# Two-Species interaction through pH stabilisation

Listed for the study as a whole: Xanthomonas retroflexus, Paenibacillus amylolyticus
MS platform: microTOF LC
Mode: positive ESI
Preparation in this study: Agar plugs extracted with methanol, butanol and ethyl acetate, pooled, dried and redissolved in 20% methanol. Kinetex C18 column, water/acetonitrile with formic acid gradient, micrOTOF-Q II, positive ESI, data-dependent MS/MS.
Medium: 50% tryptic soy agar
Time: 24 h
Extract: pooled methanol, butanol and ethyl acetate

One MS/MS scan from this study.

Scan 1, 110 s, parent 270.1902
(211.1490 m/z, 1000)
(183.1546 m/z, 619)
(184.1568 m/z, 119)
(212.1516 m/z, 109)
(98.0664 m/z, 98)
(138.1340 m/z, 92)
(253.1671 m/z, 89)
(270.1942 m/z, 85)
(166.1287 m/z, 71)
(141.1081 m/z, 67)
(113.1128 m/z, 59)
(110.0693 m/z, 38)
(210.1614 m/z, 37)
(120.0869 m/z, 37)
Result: Best ion formula, uncertain: C12H24N5O2+. This scan alone may not settle the call. Some main peaks are unassigned, so the spectrum may be mixed.
